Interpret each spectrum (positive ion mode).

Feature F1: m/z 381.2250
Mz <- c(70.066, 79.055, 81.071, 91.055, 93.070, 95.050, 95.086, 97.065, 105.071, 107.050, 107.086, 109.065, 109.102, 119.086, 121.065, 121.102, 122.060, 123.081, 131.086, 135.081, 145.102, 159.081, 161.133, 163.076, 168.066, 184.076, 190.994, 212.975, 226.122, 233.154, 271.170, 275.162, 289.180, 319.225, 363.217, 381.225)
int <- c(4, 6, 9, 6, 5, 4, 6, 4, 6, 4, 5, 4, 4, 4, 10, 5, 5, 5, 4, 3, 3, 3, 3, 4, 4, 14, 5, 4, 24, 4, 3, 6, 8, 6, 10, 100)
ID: Small ions: 168.066 C8H10NO3+, 161.133 C12H17+, 145.102 C11H13+, 135.081 C9H11O+, 131.086 C10H11+, 123.081 C8H11O+, 122.060 C7H8NO+, 121.102 C9H13+, 121.065 C8H9O+, 119.086 C9H11+, 109.102 C8H13+, 109.065 C7H9O+, 107.086 C8H11+, 107.050 C7H7O+, 105.071 C8H9+, 97.065 C6H9O+, 95.086 C7H11+, 95.050 C6H7O+, 93.070 C7H9+, 91.055 C7H7+, 81.071 C6H9+, 79.055 C6H7+, 70.066 C4H8N+. Commonly read as 91.055 (benzyl or tropylium), 70.066 (proline immonium), though other structures fit. Eluted at 601 s.

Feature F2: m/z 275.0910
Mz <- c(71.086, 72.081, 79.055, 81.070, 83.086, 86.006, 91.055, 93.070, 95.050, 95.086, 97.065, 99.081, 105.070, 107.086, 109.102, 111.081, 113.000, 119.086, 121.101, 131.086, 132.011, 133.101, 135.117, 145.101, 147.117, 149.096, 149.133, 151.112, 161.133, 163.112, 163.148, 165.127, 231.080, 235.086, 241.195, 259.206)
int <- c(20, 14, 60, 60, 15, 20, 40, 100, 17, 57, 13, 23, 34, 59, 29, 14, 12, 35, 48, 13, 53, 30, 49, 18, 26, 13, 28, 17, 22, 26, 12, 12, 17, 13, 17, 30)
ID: Ion formula probably C15H15O5+. Eluted at 593 s.

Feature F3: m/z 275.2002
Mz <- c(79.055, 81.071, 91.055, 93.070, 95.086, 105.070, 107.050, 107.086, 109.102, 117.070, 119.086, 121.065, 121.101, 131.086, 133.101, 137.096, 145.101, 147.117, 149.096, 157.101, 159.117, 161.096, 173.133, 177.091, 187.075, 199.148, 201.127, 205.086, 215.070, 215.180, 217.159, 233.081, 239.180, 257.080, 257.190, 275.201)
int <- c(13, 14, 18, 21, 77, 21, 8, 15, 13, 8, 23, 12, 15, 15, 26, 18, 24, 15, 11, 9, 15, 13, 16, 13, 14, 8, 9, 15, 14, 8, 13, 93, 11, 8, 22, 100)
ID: Ion formula C18H27O2+; adduct and structure open. Estimated probability 1.00. Eluted at 589 s.
Assigned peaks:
- 79.055: C6H7+
- 81.071: C6H9+
- 91.055: C7H7+
- 93.070: C7H9+
- 95.086: C7H11+
- 105.070: C8H9+
- 107.050: C7H7O+
- 107.086: C8H11+
- 109.102: C8H13+
- 117.070: C9H9+
- 119.086: C9H11+
- 121.065: C8H9O+
- 121.101: C9H13+
- 131.086: C10H11+
- 133.101: C10H13+
- 137.096: C9H13O+
- 145.101: C11H13+
- 147.117: C11H15+
- 149.096: C10H13O+
- 157.101: C12H13+
- 159.117: C12H15+
- 161.096: C11H13O+
- 173.133: C13H17+
- 177.091: C11H13O2+
- 199.148: C15H19+
- 201.127: C14H17O+
- 215.180: C16H23+
- 217.159: C15H21O+
- 239.180: C18H23+
- 257.190: C18H25O+
- 275.201: C18H27O2+ (precursor)

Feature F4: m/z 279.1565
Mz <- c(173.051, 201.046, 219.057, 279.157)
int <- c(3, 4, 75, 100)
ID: Ion formula probably C14H24NaO4+. A better scan would help confirm this. Eluted at 597 s.

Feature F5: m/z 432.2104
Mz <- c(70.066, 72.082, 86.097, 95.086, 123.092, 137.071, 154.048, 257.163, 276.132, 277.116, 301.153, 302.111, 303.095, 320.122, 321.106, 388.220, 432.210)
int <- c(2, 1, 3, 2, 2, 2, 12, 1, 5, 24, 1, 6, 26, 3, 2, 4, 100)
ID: Likely formula C20H31N3O6 ([M+Na]+, ion C20H31N3NaO6+). Estimated probability 0.81. Eluted at 587 s.
Assigned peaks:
- 70.066: C4H8N+
- 72.082: C4H10N+
- 86.097: C5H12N+
- 95.086: C7H11+
- 123.092: C7H11N2+
- 137.071: C7H9N2O+
- 154.048: C5H9NNaO3+
- 257.163: C14H22N2NaO+
- 276.132: C12H19N3NaO3+
- 277.116: C12H18N2NaO4+
- 301.153: C15H22N2NaO3+
- 302.111: C13H17N3NaO4+
- 303.095: C13H16N2NaO5+
- 320.122: C13H19N3NaO5+
- 321.106: C13H18N2NaO6+
- 388.220: C19H31N3NaO4+
- 432.210: C20H31N3NaO6+ (precursor)

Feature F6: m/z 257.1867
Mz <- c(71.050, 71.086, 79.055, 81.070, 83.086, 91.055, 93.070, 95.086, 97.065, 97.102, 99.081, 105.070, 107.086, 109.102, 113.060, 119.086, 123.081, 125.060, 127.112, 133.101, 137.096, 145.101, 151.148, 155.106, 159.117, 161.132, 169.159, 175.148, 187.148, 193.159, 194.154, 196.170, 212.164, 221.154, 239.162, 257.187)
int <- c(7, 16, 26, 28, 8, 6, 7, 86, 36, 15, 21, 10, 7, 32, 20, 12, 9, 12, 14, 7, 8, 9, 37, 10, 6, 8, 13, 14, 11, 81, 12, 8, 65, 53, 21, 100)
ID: Likely formula C13H24N2O3 ([M+H]+, ion C13H25N2O3+). A better scan would help confirm this. Estimated probability 0.82. Eluted at 593 s.
Assigned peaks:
- 71.050: C4H7O+
- 71.086: C5H11+
- 79.055: C6H7+
- 81.070: C6H9+
- 83.086: C6H11+
- 91.055: C7H7+
- 93.070: C7H9+
- 95.086: C7H11+
- 97.065: C6H9O+
- 97.102: C7H13+
- 99.081: C6H11O+
- 105.070: C8H9+
- 107.086: C8H11+
- 109.102: C8H13+
- 113.060: C6H9O2+
- 119.086: C9H11+
- 123.081: C8H11O+
- 125.060: C7H9O2+
- 127.112: C8H15O+
- 133.101: C10H13+
- 137.096: C9H13O+
- 145.101: C11H13+
- 151.148: C11H19+
- 155.106: C9H15O2+
- 159.117: C12H15+
- 161.132: C12H17+
- 169.159: C11H21O+
- 194.154: C12H20NO+
- 196.170: C12H22NO+
- 212.164: C12H22NO2+
- 257.187: C13H25N2O3+ (precursor)

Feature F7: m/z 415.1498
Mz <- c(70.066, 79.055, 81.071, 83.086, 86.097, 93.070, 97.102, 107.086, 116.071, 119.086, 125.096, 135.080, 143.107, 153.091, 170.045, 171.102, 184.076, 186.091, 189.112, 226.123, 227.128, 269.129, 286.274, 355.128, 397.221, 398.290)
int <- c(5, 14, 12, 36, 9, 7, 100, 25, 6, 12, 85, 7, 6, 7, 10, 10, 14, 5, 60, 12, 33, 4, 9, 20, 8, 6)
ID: Likely formula C21H22N2O7 ([M+H]+, ion C21H23N2O7+). A better scan would help confirm this. Estimated probability 0.82. Eluted at 599 s.
Assigned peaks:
- 70.066: C4H8N+
- 79.055: C6H7+
- 81.071: C6H9+
- 83.086: C6H11+
- 86.097: C5H12N+
- 93.070: C7H9+
- 97.102: C7H13+
- 107.086: C8H11+
- 116.071: C5H10NO2+
- 119.086: C9H11+
- 125.096: C8H13O+
- 135.080: C9H11O+
- 143.107: C8H15O2+
- 153.091: C9H13O2+
- 170.045: C7H8NO4+
- 171.102: C9H15O3+
- 184.076: C12H10NO+
- 186.091: C12H12NO+
- 189.112: C9H17O4+
- 226.123: C15H16NO+
- 269.129: C16H17N2O2+
Chance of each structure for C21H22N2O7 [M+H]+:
- 0.13 Speradine C, CN1C(=O)C23OC(=O)C45OC(C)(O)C(O)C(=O)N4C(C)(C)C(Cc4cccc1c42)C35
- 0.11 Penicamedine A, CC(=O)C1(O)C(=O)N2C(C)(C)C3Cc4cccc5c4C4(OC1(O)C2(O)C34)C(=O)N5C
- 0.76 something else

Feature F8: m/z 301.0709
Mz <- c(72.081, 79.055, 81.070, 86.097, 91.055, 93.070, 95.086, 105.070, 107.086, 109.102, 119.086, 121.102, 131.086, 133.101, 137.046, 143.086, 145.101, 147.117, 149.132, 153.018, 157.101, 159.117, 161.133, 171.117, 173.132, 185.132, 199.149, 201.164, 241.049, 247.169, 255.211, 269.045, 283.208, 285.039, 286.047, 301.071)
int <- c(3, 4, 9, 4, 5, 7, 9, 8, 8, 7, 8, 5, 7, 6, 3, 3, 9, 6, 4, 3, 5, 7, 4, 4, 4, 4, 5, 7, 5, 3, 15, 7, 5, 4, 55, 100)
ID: Ion formula probably C16H13O6+. Eluted at 602 s.

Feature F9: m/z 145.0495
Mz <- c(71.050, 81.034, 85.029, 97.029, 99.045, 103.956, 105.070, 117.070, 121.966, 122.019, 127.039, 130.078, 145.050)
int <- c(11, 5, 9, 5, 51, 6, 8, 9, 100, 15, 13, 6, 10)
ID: Ion formula C6H9O4+; adduct and structure open. Eluted at 602 s.

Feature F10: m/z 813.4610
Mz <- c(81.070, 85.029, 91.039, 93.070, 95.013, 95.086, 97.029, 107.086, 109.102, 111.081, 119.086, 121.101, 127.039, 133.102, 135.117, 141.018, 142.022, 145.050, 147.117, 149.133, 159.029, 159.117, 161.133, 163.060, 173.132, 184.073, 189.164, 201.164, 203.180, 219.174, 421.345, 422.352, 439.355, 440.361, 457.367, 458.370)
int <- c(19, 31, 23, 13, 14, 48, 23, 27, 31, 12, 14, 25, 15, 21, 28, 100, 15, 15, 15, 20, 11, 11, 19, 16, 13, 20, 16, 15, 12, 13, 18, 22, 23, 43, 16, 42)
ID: Small ions: 173.132 C13H17+, 163.060 C6H11O5+, 161.133 C12H17+, 159.117 C12H15+, 149.133 C11H17+, 147.117 C11H15+, 135.117 C10H15+, 133.102 C10H13+, 127.039 C6H7O3+, 121.101 C9H13+, 119.086 C9H11+, 111.081 C7H11O+, 109.102 C8H13+, 107.086 C8H11+, 97.029 C5H5O2+, 95.086 C7H11+, 95.013 C5H3O2+, 93.070 C7H9+, 91.039 C3H7O3+, 85.029 C4H5O2+, 81.070 C6H9+. Commonly read as 163.060 (hexose oxonium), though other structures fit. Eluted at 599 s.

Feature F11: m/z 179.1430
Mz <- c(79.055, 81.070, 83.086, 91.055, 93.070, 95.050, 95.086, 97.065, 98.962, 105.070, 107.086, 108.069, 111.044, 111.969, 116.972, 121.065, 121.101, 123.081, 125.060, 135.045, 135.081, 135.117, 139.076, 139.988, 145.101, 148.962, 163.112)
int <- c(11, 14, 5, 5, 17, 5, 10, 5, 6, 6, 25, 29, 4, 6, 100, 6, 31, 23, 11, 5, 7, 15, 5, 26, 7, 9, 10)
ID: Ion formula C12H19O+; adduct and structure open. Some main peaks are unassigned, so the spectrum may be mixed. Eluted at 591 s.

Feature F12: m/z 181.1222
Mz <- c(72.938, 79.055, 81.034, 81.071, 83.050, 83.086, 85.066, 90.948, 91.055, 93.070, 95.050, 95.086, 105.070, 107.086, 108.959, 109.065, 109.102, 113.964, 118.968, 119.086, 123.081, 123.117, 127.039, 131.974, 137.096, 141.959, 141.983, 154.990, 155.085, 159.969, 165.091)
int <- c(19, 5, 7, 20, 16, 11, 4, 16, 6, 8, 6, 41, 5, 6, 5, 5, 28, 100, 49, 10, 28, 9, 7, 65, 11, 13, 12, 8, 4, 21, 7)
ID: Ion formula C11H17O2+; adduct and structure open. Some main peaks are unassigned, so the spectrum may be mixed. Eluted at 595 s.

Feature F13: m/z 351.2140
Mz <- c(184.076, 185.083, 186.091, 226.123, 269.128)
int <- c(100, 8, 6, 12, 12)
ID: No confident match or formula. Eluted at 590 s.

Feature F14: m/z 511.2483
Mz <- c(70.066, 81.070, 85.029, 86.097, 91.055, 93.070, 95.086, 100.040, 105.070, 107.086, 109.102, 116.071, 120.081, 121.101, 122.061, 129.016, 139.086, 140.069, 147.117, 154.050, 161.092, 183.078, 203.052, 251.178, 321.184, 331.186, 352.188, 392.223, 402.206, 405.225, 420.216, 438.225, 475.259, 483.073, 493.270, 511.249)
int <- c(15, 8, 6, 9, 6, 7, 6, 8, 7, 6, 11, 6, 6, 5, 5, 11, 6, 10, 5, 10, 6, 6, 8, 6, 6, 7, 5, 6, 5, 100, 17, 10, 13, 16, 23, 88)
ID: Small ions: 161.092 C6H13N2O3+, 147.117 C11H15+, 122.061 C7H8NO+, 121.101 C9H13+, 120.081 C8H10N+, 116.071 C5H10NO2+, 109.102 C8H13+, 107.086 C8H11+, 105.070 C8H9+, 100.040 C4H6NO2+, 95.086 C7H11+, 93.070 C7H9+, 91.055 C7H7+, 86.097 C5H12N+, 85.029 C4H5O2+, 81.070 C6H9+, 70.066 C4H8N+. Commonly read as 70.066 (proline immonium), though other structures fit. Eluted at 587 s.

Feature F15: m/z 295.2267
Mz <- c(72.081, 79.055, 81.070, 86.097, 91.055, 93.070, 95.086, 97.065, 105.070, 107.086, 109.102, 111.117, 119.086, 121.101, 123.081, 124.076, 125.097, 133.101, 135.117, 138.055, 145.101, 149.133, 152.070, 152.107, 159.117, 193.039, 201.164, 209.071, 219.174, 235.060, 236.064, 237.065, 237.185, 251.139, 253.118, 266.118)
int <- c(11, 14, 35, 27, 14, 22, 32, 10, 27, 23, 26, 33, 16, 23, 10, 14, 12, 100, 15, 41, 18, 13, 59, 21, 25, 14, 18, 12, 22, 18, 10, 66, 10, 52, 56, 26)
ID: Small ions: 149.133 C11H17+, 135.117 C10H15+, 133.101 C10H13+, 125.097 C8H13O+, 123.081 C8H11O+, 121.101 C9H13+, 119.086 C9H11+, 111.117 C8H15+, 109.102 C8H13+, 107.086 C8H11+, 105.070 C8H9+, 97.065 C6H9O+, 95.086 C7H11+, 93.070 C7H9+, 91.055 C7H7+, 86.097 C5H12N+, 81.070 C6H9+, 79.055 C6H7+, 72.081 C4H10N+. Commonly read as 86.097 (leucine or isoleucine immonium), though other structures fit. Eluted at 596 s.

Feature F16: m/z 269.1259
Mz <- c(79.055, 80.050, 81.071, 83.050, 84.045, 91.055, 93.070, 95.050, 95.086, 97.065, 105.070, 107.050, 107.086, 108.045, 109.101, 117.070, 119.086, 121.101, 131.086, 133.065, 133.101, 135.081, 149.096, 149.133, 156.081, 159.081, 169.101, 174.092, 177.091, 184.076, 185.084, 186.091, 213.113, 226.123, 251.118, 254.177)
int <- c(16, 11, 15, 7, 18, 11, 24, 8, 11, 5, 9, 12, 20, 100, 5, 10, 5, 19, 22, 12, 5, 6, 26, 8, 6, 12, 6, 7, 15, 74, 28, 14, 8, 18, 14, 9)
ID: Tentative formulas, best first: C14H18N2NaO2+ 0.08. Small ions: 169.101 C13H13+, 156.081 C11H10N+, 149.133 C11H17+, 149.096 C10H13O+, 135.081 C9H11O+, 131.086 C10H11+, 121.101 C9H13+, 117.070 C9H9+, 109.101 C8H13+, 108.045 C6H6NO+, 107.086 C8H11+, 107.050 C7H7O+, 105.070 C8H9+, 95.086 C7H11+, 95.050 C6H7O+, 93.070 C7H9+, 91.055 C7H7+, 84.045 C4H6NO+, 83.050 C5H7O+, 81.071 C6H9+, 80.050 C5H6N+, 79.055 C6H7+. Commonly read as 84.045 (glutamate or glutamine fragment), though other structures fit. Eluted at 593 s.

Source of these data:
Organism: Streptomyces clavuligerus
Acquired on: Q Exactive
Extract: methanol
Genotype: nocE overexpression
Title: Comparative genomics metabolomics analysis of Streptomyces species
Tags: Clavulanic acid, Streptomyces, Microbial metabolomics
